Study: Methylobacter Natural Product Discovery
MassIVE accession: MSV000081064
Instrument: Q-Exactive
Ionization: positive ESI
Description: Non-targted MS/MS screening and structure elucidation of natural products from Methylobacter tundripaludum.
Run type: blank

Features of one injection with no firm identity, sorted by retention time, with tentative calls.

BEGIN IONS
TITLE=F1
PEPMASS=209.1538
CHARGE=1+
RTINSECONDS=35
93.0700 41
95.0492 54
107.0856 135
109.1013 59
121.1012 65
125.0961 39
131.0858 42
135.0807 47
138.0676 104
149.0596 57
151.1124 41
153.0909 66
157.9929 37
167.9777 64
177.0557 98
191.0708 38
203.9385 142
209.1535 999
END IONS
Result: Neutral losses: C4H8 to 153.0909. Peaks explained: 153.0909 C9H13O2+, 121.1012 C9H13+, 107.0856 C8H11+. Ion formula C13H21O2+; adduct and structure open. Estimated probability 0.96.

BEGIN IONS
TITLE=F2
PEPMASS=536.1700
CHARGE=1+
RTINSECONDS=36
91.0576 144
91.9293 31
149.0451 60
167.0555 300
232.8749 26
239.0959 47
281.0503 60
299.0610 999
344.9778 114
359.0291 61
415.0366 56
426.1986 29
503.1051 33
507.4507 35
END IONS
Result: Reads as siloxane background ion. Estimated probability 0.95.

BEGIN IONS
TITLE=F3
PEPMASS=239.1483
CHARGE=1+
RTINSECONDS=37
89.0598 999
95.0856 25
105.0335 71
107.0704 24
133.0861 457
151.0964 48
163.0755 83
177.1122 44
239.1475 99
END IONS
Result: Assigned ions: 133.0861 C6H13O3+, 105.0335 C7H5O+, 89.0598 C4H9O2+. [M+H]+ of C10H22O6; probably pentaethylene glycol, OCCOCCOCCOCCOCCO or a near isomer. Estimated probability 0.82.
Possible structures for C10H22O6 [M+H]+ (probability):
- pentaethylene glycol, OCCOCCOCCOCCOCCO: 0.42
- something else: 0.58
